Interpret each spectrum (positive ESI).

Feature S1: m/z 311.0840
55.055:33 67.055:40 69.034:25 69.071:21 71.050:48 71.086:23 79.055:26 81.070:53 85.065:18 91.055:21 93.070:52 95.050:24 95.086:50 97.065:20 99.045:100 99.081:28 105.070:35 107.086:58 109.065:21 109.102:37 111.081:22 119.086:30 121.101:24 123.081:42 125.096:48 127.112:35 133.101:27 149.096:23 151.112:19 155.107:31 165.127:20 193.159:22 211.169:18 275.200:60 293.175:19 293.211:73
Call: Fragments with one fitting formula: 119.086 C9H11+, 109.102 C8H13+, 107.086 C8H11+, 105.070 C8H9+, 97.065 C6H9O+, 95.086 C7H11+, 93.070 C7H9+, 91.055 C7H7+, 85.065 C5H9O+, 81.070 C6H9+, 79.055 C6H7+, 71.086 C5H11+, 71.050 C4H7O+, 69.071 C5H9+, 69.034 C4H5O+, 67.055 C5H7+, 55.055 C4H7+. Commonly read as 91.055 (benzyl or tropylium), though other structures fit. Formula: undetermined. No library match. Eluted at 314 s.

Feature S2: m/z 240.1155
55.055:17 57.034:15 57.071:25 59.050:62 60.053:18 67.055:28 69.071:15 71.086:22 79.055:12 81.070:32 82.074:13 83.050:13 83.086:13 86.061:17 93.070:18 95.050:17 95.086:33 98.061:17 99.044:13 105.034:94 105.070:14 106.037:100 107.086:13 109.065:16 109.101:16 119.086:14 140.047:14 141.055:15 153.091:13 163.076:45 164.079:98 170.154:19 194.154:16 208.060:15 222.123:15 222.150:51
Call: Tentative composition C13H19ClNO+. A better scan would help confirm this. Confidence 0.68. Eluted at 313 s.
Annotated peaks: 119.086 C9H11+; 109.101 C8H13+; 109.065 C7H9O+; 107.086 C8H11+; 105.070 C8H9+; 105.034 C7H5O+; 98.061 C5H8NO+; 95.086 C7H11+; 95.050 C6H7O+; 93.070 C7H9+; 86.061 C4H8NO+; 83.086 C6H11+; 83.050 C5H7O+; 81.070 C6H9+; 79.055 C6H7+; 71.086 C5H11+; 69.071 C5H9+; 67.055 C5H7+; 59.050 C3H7O+; 57.071 C4H9+; 57.034 C3H5O+; 55.055 C4H7+

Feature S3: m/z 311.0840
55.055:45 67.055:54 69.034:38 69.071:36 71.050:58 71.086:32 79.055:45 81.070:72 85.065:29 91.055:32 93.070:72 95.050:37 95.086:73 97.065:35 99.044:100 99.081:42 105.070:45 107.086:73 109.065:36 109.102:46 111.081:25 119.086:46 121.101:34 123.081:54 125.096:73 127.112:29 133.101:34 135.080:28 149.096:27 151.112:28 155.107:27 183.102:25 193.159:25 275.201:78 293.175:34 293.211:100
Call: Fragments with one fitting formula: 119.086 C9H11+, 109.102 C8H13+, 107.086 C8H11+, 105.070 C8H9+, 95.086 C7H11+, 93.070 C7H9+, 91.055 C7H7+, 81.070 C6H9+, 79.055 C6H7+, 71.086 C5H11+, 71.050 C4H7O+, 69.071 C5H9+, 69.034 C4H5O+, 67.055 C5H7+, 55.055 C4H7+. Commonly read as 91.055 (benzyl or tropylium), though other structures fit. Formula: undetermined. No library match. Eluted at 312 s.

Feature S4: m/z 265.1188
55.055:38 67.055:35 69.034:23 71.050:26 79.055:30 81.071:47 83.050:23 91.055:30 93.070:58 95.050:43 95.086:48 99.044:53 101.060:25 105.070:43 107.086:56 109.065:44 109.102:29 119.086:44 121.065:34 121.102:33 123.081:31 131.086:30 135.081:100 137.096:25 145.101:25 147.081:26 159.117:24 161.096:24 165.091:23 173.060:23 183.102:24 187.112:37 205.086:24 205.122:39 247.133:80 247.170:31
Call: [M+H]+ of C13H16N2O4, probably Phenylacetylglutamine, NC(=O)CCC(NC(=O)Cc1ccccc1)C(=O)O. A better scan would help confirm this. Confidence 0.75. Eluted at 312 s.
Annotated peaks: 205.086 C12H13O3+; 183.102 C10H15O3+; 173.060 C11H9O2+; 165.091 C10H13O2+; 161.096 C11H13O+; 159.117 C12H15+; 147.081 C10H11O+; 145.101 C11H13+; 137.096 C9H13O+; 135.081 C9H11O+; 131.086 C10H11+; 123.081 C8H11O+; 121.102 C9H13+; 121.065 C8H9O+ (piece *C(=O)Cc1ccccc1); 119.086 C9H11+; 109.102 C8H13+; 109.065 C7H9O+; 107.086 C8H11+; 105.070 C8H9+; 101.060 C5H9O2+; 99.044 C5H7O2+; 95.086 C7H11+; 95.050 C6H7O+; 93.070 C7H9+ (piece *Cc1ccccc1); 91.055 C7H7+ benzyl/tropylium; 83.050 C5H7O+; 81.071 C6H9+; 79.055 C6H7+ (piece *c1ccccc1); 71.050 C4H7O+; 69.034 C4H5O+; 67.055 C5H7+; 55.055 C4H7+
Chance of each structure for C13H16N2O4 [M+H]+: Phenylacetylglutamine, NC(=O)CCC(NC(=O)Cc1ccccc1)C(=O)O, p=75%; other, p=25%

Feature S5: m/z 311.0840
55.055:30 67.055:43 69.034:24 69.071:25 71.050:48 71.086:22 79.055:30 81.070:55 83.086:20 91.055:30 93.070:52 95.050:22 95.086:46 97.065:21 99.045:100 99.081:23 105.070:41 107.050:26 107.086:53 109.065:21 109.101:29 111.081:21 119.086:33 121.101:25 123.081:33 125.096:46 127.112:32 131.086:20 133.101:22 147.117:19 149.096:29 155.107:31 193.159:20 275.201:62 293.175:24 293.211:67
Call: Fragments with one fitting formula: 131.086 C10H11+, 119.086 C9H11+, 109.101 C8H13+, 107.086 C8H11+, 105.070 C8H9+, 95.086 C7H11+, 93.070 C7H9+, 91.055 C7H7+, 83.086 C6H11+, 81.070 C6H9+, 79.055 C6H7+, 71.086 C5H11+, 71.050 C4H7O+, 69.071 C5H9+, 69.034 C4H5O+, 67.055 C5H7+, 55.055 C4H7+. Commonly read as 91.055 (benzyl or tropylium), though other structures fit. Formula: undetermined. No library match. Eluted at 315 s.

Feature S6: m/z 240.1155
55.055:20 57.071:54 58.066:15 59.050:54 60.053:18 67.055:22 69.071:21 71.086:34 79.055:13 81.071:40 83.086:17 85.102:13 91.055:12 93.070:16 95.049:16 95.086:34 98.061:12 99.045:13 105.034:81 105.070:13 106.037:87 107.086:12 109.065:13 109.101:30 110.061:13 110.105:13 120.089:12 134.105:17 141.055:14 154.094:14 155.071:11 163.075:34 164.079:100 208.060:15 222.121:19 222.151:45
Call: Tentative composition C13H19ClNO+. Likely class: Benzene and substituted derivatives. A better scan would help confirm this. Confidence 0.69. Eluted at 314 s.
Annotated peaks: 110.061 C6H8NO+; 109.101 C8H13+; 109.065 C7H9O+; 107.086 C8H11+; 105.070 C8H9+; 105.034 C7H5O+; 98.061 C5H8NO+; 95.086 C7H11+; 95.049 C6H7O+; 93.070 C7H9+; 91.055 C7H7+; 85.102 C6H13+; 83.086 C6H11+; 81.071 C6H9+; 79.055 C6H7+; 71.086 C5H11+; 69.071 C5H9+; 67.055 C5H7+; 59.050 C3H7O+; 58.066 C3H8N+; 57.071 C4H9+; 55.055 C4H7+

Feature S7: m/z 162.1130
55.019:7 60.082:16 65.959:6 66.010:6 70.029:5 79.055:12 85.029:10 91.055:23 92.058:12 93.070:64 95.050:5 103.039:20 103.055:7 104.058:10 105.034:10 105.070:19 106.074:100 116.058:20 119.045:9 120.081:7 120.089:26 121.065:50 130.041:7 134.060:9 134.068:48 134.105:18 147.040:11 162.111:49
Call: The ion is C7H16NO3+. Eluted at 313 s.

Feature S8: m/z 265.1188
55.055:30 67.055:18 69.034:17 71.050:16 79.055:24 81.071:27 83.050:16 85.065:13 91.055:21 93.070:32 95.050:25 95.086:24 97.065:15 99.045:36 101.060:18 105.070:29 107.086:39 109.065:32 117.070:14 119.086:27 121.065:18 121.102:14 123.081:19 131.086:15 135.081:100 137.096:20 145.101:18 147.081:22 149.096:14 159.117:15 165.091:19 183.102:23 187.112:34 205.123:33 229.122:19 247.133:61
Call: Tentative composition C13H17N2O4+. Confidence 0.86. Eluted at 315 s.
Annotated peaks: 183.102 C10H15O3+; 165.091 C10H13O2+; 159.117 C12H15+; 149.096 C10H13O+; 147.081 C10H11O+; 145.101 C11H13+; 137.096 C9H13O+; 135.081 C9H11O+; 131.086 C10H11+; 123.081 C8H11O+; 121.102 C9H13+; 121.065 C8H9O+; 119.086 C9H11+; 117.070 C9H9+; 109.065 C7H9O+; 107.086 C8H11+; 105.070 C8H9+; 101.060 C5H9O2+; 99.045 C5H7O2+; 97.065 C6H9O+; 95.086 C7H11+; 95.050 C6H7O+; 93.070 C7H9+; 91.055 C7H7+; 85.065 C5H9O+; 83.050 C5H7O+; 81.071 C6H9+; 79.055 C6H7+; 71.050 C4H7O+; 69.034 C4H5O+; 67.055 C5H7+; 55.055 C4H7+

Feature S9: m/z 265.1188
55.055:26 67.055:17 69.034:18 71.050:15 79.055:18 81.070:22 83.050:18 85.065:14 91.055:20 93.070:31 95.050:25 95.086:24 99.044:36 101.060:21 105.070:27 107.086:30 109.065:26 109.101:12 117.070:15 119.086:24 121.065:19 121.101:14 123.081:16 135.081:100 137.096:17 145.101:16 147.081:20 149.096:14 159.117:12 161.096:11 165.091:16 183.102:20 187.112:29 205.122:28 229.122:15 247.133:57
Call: Tentative composition C13H17N2O4+. A better scan would help confirm this. Confidence 0.85. Eluted at 314 s.
Annotated peaks: 183.102 C10H15O3+; 165.091 C10H13O2+; 161.096 C11H13O+; 159.117 C12H15+; 149.096 C10H13O+; 147.081 C10H11O+; 145.101 C11H13+; 137.096 C9H13O+; 135.081 C9H11O+; 123.081 C8H11O+; 121.101 C9H13+; 121.065 C8H9O+; 119.086 C9H11+; 117.070 C9H9+; 109.101 C8H13+; 109.065 C7H9O+; 107.086 C8H11+; 105.070 C8H9+; 101.060 C5H9O2+; 99.044 C5H7O2+; 95.086 C7H11+; 95.050 C6H7O+; 93.070 C7H9+; 91.055 C7H7+; 85.065 C5H9O+; 83.050 C5H7O+; 81.070 C6H9+; 79.055 C6H7+; 71.050 C4H7O+; 69.034 C4H5O+; 67.055 C5H7+; 55.055 C4H7+

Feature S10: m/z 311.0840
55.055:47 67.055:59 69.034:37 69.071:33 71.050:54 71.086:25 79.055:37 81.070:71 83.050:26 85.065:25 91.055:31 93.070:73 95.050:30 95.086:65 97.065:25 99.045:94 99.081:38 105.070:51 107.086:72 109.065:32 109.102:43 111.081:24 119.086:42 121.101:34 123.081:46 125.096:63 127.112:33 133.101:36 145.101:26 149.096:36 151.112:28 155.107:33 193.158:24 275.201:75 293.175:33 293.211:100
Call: Fragments with one fitting formula: 145.101 C11H13+, 119.086 C9H11+, 109.102 C8H13+, 107.086 C8H11+, 105.070 C8H9+, 95.086 C7H11+, 95.050 C6H7O+, 93.070 C7H9+, 91.055 C7H7+, 85.065 C5H9O+, 83.050 C5H7O+, 81.070 C6H9+, 79.055 C6H7+, 71.086 C5H11+, 71.050 C4H7O+, 69.071 C5H9+, 69.034 C4H5O+, 67.055 C5H7+, 55.055 C4H7+. Commonly read as 91.055 (benzyl or tropylium), though other structures fit. Formula: undetermined. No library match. Eluted at 313 s.

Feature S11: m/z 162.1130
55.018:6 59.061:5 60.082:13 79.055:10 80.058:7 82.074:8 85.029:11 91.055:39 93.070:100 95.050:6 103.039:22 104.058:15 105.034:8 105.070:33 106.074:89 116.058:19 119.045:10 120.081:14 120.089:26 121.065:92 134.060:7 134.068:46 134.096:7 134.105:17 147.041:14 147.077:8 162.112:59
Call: The ion is C7H16NO3+. Eluted at 314 s.

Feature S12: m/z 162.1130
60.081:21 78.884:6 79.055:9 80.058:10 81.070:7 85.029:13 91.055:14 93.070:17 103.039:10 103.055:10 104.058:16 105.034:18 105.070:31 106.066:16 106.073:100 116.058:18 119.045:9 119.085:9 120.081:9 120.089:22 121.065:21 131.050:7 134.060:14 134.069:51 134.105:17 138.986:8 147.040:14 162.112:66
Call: The ion is C7H16NO3+. A better scan would help confirm this. Eluted at 312 s.

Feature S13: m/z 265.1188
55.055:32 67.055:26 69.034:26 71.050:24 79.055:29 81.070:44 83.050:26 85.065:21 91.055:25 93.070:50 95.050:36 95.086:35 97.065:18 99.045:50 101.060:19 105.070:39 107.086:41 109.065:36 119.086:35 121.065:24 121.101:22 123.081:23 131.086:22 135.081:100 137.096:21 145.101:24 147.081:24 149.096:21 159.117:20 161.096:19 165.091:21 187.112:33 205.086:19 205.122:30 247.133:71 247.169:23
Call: Tentative composition C13H17N2O4+. A better scan would help confirm this. Confidence 0.85. Eluted at 313 s.
Annotated peaks: 205.086 C12H13O3+; 165.091 C10H13O2+; 161.096 C11H13O+; 159.117 C12H15+; 149.096 C10H13O+; 147.081 C10H11O+; 145.101 C11H13+; 137.096 C9H13O+; 135.081 C9H11O+; 131.086 C10H11+; 123.081 C8H11O+; 121.101 C9H13+; 121.065 C8H9O+; 119.086 C9H11+; 109.065 C7H9O+; 107.086 C8H11+; 105.070 C8H9+; 101.060 C5H9O2+; 99.045 C5H7O2+; 97.065 C6H9O+; 95.086 C7H11+; 95.050 C6H7O+; 93.070 C7H9+; 91.055 C7H7+; 85.065 C5H9O+; 83.050 C5H7O+; 81.070 C6H9+; 79.055 C6H7+; 71.050 C4H7O+; 69.034 C4H5O+; 67.055 C5H7+; 55.055 C4H7+

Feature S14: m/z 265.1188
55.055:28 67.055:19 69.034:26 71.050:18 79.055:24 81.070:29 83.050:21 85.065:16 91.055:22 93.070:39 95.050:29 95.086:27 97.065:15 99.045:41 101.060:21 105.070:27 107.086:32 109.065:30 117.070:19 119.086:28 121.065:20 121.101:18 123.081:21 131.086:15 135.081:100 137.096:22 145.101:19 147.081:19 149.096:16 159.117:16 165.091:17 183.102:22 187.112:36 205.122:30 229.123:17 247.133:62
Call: Tentative composition C13H17N2O4+. A better scan would help confirm this. Confidence 0.85. Eluted at 314 s.
Annotated peaks: 183.102 C10H15O3+; 165.091 C10H13O2+; 159.117 C12H15+; 149.096 C10H13O+; 147.081 C10H11O+; 145.101 C11H13+; 137.096 C9H13O+; 135.081 C9H11O+; 131.086 C10H11+; 123.081 C8H11O+; 121.101 C9H13+; 121.065 C8H9O+; 119.086 C9H11+; 117.070 C9H9+; 109.065 C7H9O+; 107.086 C8H11+; 105.070 C8H9+; 101.060 C5H9O2+; 99.045 C5H7O2+; 97.065 C6H9O+; 95.086 C7H11+; 95.050 C6H7O+; 93.070 C7H9+; 91.055 C7H7+; 85.065 C5H9O+; 83.050 C5H7O+; 81.070 C6H9+; 79.055 C6H7+; 71.050 C4H7O+; 69.034 C4H5O+; 67.055 C5H7+; 55.055 C4H7+

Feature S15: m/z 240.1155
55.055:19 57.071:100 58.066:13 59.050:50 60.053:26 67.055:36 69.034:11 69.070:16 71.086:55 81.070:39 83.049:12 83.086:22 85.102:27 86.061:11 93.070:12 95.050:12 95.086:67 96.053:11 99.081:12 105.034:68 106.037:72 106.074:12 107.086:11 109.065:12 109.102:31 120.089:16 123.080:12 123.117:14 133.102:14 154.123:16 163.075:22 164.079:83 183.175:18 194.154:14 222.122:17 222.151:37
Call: Tentative composition C13H19ClNO+. Likely class: Benzene and substituted derivatives. A better scan would help confirm this. Confidence 0.69. Eluted at 314 s.
Annotated peaks: 154.123 C9H16NO+; 133.102 C10H13+; 123.117 C9H15+; 123.080 C8H11O+; 109.102 C8H13+; 109.065 C7H9O+; 107.086 C8H11+; 105.034 C7H5O+; 99.081 C6H11O+; 95.086 C7H11+; 95.050 C6H7O+; 93.070 C7H9+; 86.061 C4H8NO+; 85.102 C6H13+; 83.086 C6H11+; 83.049 C5H7O+; 81.070 C6H9+; 71.086 C5H11+; 69.070 C5H9+; 69.034 C4H5O+; 67.055 C5H7+; 59.050 C3H7O+; 58.066 C3H8N+; 57.071 C4H9+; 55.055 C4H7+

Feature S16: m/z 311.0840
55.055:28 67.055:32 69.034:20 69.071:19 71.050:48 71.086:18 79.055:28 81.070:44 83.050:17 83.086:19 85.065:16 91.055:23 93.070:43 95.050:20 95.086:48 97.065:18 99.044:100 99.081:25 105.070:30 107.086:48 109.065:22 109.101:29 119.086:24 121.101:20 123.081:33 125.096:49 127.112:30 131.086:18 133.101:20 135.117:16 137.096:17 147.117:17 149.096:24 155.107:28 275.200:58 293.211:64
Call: Fragments with one fitting formula: 131.086 C10H11+, 119.086 C9H11+, 109.101 C8H13+, 107.086 C8H11+, 105.070 C8H9+, 95.086 C7H11+, 93.070 C7H9+, 91.055 C7H7+, 85.065 C5H9O+, 83.086 C6H11+, 83.050 C5H7O+, 81.070 C6H9+, 79.055 C6H7+, 71.086 C5H11+, 71.050 C4H7O+, 69.071 C5H9+, 69.034 C4H5O+, 67.055 C5H7+, 55.055 C4H7+. Commonly read as 91.055 (benzyl or tropylium), though other structures fit. Formula: undetermined. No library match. Eluted at 315 s.

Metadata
Source given for the study: chemicals
MS platform: Q Exactive Plus
Time: 45 min
Dose: 0.0005 uM
Setting: Metal surface
Material: hydroxybupropion
Project: Swabbing Project Massive Documents data
